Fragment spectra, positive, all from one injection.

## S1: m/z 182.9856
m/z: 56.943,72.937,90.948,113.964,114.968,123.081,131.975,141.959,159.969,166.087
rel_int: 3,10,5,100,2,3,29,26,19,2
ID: Likely inorganic or metal-containing ion. (p = 0.80). Elutes at 2.6 min.

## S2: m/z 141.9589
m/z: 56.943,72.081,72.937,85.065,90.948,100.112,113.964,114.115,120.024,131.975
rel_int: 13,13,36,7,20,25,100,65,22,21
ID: Likely inorganic or metal-containing ion. (p = 0.80). Elutes at 2.6 min.

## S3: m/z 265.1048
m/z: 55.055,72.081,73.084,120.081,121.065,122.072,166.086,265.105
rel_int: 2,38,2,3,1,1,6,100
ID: The ion is C12H18NaO5+. This ion alone may not settle the call. Elutes at 2.6 min.

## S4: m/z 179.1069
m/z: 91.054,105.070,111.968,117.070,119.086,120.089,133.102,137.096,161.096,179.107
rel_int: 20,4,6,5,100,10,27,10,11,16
ann: C7H7+ (loss of C4H8O2),C8H9+ (loss of C3H6O2),-,C9H9+ (loss of C2H6O2),C9H11+ (loss of C2H4O2),-,C10H13+ (loss of CH2O2),C9H13O+ (loss of C2H2O),C11H13O+ (loss of H2O),precursor
ID: C11H15O2+; most likely C11H14O2 as [M+H]+. No structure assigned. (p = 0.78). Elutes at 2.6 min.

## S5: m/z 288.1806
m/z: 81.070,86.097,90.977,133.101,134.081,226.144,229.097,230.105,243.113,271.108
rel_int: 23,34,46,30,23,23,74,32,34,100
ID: Ion formula probably C14H26NO5+. Elutes at 2.7 min.

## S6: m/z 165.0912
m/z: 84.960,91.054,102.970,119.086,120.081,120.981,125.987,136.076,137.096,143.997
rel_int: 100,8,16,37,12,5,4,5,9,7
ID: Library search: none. No confident formula. Mass differences fit CH2O2 to 119.086. Small ions: 137.096 C9H13O+, 136.076 C8H10NO+, 120.081 C8H10N+, 119.086 C9H11+, 91.054 C7H7+. Elutes at 2.7 min.

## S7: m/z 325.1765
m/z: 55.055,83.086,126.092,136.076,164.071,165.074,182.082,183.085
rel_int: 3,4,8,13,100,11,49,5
ann: -,C6H11+,C7H12NO+,C8H10NO+,C9H10NO2+,-,C9H12NO3+,-
ID: Ion formula probably C16H25N2O5+. A better scan would help confirm this. (p = 0.74). Elutes at 2.7 min.

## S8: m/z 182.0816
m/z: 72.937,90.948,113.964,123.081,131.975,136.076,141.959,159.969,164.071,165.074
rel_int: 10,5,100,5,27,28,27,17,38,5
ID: Ion formula probably C9H12NO3+. Some main peaks are unassigned, so the spectrum may be mixed. Elutes at 2.7 min.

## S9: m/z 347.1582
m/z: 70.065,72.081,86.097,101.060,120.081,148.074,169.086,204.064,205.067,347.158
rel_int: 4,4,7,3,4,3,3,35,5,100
ann: C4H8N+,C4H10N+,C5H12N+,C5H9O2+,C8H10N+,C7H11NNaO+,C9H13O3+,C9H11NNaO3+,-,precursor
ID: Ion formula probably C16H24N2NaO5+. This ion alone may not settle the call. (p = 0.77). Elutes at 2.7 min.

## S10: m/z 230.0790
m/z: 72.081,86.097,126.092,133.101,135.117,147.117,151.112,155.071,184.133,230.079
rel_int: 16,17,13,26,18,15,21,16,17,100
ann: C4H10N+,-,C7H12NO+,C10H13+ (loss of CNNaO3),-,-,-,C8H11O3+ (loss of C3H2NNa),-,precursor
ID: C11H13NNaO3+; most likely C11H13NO3 as [M+Na]+. No structure assigned. This ion alone may not settle the call. (p = 0.83). Elutes at 2.7 min.

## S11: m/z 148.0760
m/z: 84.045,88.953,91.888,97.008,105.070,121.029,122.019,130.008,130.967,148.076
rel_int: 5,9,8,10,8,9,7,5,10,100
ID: The ion is C9H10NO+. A better scan would help confirm this. Elutes at 2.7 min.

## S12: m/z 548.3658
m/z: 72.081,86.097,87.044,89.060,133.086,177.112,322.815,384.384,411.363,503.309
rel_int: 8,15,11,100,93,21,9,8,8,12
ann: C4H10N+,C5H12N+,C4H7O2+,C4H9O2+,C6H13O3+,C8H17O4+,-,-,-,-
ID: Ion formula probably C24H54NO12+. (p = 0.66). Elutes at 2.7 min.

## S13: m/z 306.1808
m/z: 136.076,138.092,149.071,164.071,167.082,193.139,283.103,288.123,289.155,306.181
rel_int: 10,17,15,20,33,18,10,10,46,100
ann: C8H10NO+,C8H12NO+,C8H9N2O+,C9H10NO2+,C8H11N2O2+,-,-,-,C16H21N2O3+ (loss of NH3),precursor
ID: Ion formula probably C16H24N3O3+. A better scan would help confirm this. (p = 0.79). Elutes at 2.7 min.

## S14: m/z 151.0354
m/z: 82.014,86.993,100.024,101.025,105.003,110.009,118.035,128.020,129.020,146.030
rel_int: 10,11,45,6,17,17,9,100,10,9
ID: Reads as magnesium adduct ion (MgC5H7N2O2+). (p = 0.79). Elutes at 2.7 min.

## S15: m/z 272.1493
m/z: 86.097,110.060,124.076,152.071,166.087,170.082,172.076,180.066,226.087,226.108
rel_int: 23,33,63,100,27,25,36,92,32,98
ann: C5H12N+,C6H8NO+,C7H10NO+,C8H10NO2+,C9H12NO2+,C8H12NO3+,C11H10NO+,-,-,C11H16NO4+ (loss of C2H6O)
ID: C13H22NO5+; most likely C13H21NO5 as [M+H]+. No structure assigned. (p = 0.90). Elutes at 2.7 min.

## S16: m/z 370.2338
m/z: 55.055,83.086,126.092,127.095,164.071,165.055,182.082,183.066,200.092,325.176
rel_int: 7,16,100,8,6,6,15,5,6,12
ann: C4H7+,C6H11+,C7H12NO+,-,C9H10NO2+,C9H9O3+,C9H12NO3+,C9H11O4+,C9H14NO4+,C16H25N2O5+ (loss of C2H7N)
ID: Ion formula probably C18H32N3O5+. This ion alone may not settle the call. (p = 0.69). Elutes at 2.7 min.

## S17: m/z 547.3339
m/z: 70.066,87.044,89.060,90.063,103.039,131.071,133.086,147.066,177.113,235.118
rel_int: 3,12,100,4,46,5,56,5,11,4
ann: -,C4H7O2+,C4H9O2+,-,C4H7O3+,C6H11O3+,C6H13O3+,C6H11O4+,C8H17O4+,-
ID: [M+H]+ of C24H50O13, probably dodecaethylene glycol, OCCOCCOCCOCCOCCOCCOCCOCCOCCOCCOCCOCCO. (p = 0.81). Elutes at 2.7 min.
Ranked candidates for C24H50O13 [M+H]+: dodecaethylene glycol, OCCOCCOCCOCCOCCOCCOCCOCCOCCOCCOCCOCCO, p=81% | not listed, p=19%

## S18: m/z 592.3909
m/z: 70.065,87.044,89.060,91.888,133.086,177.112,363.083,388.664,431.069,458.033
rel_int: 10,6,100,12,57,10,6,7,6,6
ann: -,C4H7O2+,C4H9O2+,-,C6H13O3+,C8H17O4+,-,-,-,-
ID: C26H58NO13+; most likely C26H54O13 as [M+NH4]+. No structure assigned. (p = 0.79). Elutes at 2.7 min.
Ranked candidates for C26H54O13 [M+NH4]+: CCOCCOCCOCCOCCOCCOCCOCCOCCOCCOCCOCCOCCO, p=16% | OCCOCCOCCOCCOCCOCCCCOCCOCCOCCOCCOCCOCCO, p=9% | not listed, p=75%

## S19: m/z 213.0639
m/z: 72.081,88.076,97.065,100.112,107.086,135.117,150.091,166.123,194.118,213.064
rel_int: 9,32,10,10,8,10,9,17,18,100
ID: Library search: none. No confident formula. Small ions: 97.065 C6H9O+, 88.076 C4H10NO+, 72.081 C4H10N+. Elutes at 2.8 min.

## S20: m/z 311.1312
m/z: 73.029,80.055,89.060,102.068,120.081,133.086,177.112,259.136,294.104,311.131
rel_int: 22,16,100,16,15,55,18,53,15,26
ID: The ion is C19H20ClN2+. Some main peaks are unassigned, so the spectrum may be mixed. Elutes at 2.8 min.

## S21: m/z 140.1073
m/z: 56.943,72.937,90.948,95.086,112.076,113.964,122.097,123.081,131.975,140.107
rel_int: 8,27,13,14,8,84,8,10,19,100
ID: Ion formula probably C8H14NO+. Some main peaks are unassigned, so the spectrum may be mixed. Elutes at 2.8 min.

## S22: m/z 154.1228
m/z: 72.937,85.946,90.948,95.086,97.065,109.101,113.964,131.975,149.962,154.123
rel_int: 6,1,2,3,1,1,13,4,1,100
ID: Likely inorganic or metal-containing ion. (p = 0.80). Elutes at 2.8 min.

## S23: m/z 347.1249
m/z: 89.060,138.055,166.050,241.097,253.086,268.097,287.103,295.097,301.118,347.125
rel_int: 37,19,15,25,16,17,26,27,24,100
ann: C4H9O2+,C7H8NO2+,C8H8NO3+,C14H13N2O2+,C16H13O3+ (loss of CH6N2O3),C16H14NO3+ (loss of CH5NO3),C15H15N2O4+ (loss of C2H4O2),-,C16H17N2O4+ (loss of CH2O2),precursor
ID: Ion formula probably C17H19N2O6+. A better scan would help confirm this. (p = 0.77). Elutes at 2.8 min.

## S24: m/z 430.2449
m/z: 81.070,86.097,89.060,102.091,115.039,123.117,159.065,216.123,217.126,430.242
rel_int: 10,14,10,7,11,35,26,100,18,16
ann: C6H9+,C5H12N+,C4H9O2+,C5H12NO+,C5H7O3+,C9H15+,C7H11O4+,C10H18NO4+,-,precursor
ID: [M+H]+ of C21H35NO8, probably COC(=O)CCC(=O)OCCN1C(C)(C)CC(OC(=O)CCC(=O)OC)CC1(C)C. (p = 0.76). Elutes at 2.9 min.
Ranked candidates for C21H35NO8 [M+H]+: COC(=O)CCC(=O)OCCN1C(C)(C)CC(OC(=O)CCC(=O)OC)CC1(C)C, p=76% | not listed, p=24%

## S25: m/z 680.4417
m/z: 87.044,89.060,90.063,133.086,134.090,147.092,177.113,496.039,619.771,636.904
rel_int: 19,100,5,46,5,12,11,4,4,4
ann: C4H7O2+,C4H9O2+,-,C6H13O3+,-,-,C8H17O4+,-,-,-
ID: [M+NH4]+ of C30H62O15; a weak lead is OCCOCCOCCOCCOCCOCCOCCCCOCCOCCOCCOCCOCCOCCOCCO or something close to it. Class: Organooxygen compounds. (p = 0.52). Elutes at 2.9 min.
Ranked candidates for C30H62O15 [M+NH4]+: CCOCCOCCOCCOCCOCCOCCOCCOCCOCCOCCOCCOCCOCCOCCO, p=30% | OCCOCCOCCOCCOCCOCCOCCCCOCCOCCOCCOCCOCCOCCOCCO, p=17% | not listed, p=53%

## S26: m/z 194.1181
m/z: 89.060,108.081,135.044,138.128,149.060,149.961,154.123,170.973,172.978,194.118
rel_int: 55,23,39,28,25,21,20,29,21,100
ann: -,C7H10N+ (loss of C4H6O2),C8H7O2+ (loss of C3H9N),C9H16N+ (loss of C2O2),C9H9O2+ (loss of C2H7N),-,-,-,-,precursor
ID: Ion formula probably C11H16NO2+. A better scan would help confirm this. (p = 0.90). Elutes at 2.9 min.

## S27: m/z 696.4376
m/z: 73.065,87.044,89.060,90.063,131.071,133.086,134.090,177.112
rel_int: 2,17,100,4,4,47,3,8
ann: -,C4H7O2+,C4H9O2+,-,-,C6H13O3+,-,C8H17O4+
ID: [M+NH4]+ of C30H62O16, probably HO-PEG15-OH, OCCOCCOCCOCCOCCOCCOCCOCCOCCOCCOCCOCCOCCOCCOCCO. (p = 0.89). Elutes at 2.9 min.
Ranked candidates for C30H62O16 [M+NH4]+: HO-PEG15-OH, OCCOCCOCCOCCOCCOCCOCCOCCOCCOCCOCCOCCOCCOCCOCCO, p=89% | not listed, p=11%

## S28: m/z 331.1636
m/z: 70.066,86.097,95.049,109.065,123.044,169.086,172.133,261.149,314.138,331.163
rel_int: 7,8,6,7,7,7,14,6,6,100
ann: C4H8N+,C5H12N+,C6H7O+,C7H9O+,C7H7O2+,C9H13O3+,C9H18NO2+,C16H21O3+ (loss of H3N2NaO),-,precursor
ID: Ion formula probably C16H24N2NaO4+. A better scan would help confirm this. (p = 0.59). Elutes at 2.9 min.

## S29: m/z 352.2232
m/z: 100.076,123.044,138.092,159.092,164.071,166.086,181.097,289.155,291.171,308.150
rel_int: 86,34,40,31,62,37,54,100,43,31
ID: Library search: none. Ranked ion formulas (unconfirmed): C18H30N3O4+ (score 0.76, explains 91%). If right, neutral C18H29N3O4, [M+H]+. Under C18H30N3O4+: fragment formulas: 291.171 C16H23N2O3+, 289.155 C16H21N2O3+, 181.097 C9H13N2O2+, 166.086 C9H12NO2+, 164.071 C9H10NO2+, 159.092 C10H11N2+, 138.092 C8H12NO+, 123.044 C7H7O2+, 100.076 C5H10NO+. Elutes at 2.9 min.

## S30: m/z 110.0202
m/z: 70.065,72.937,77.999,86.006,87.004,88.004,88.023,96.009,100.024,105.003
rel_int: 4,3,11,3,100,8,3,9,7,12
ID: Reads as magnesium adduct ion (MgC2H4N3O+). A better scan would help confirm this. (p = 0.89). Elutes at 2.9 min.
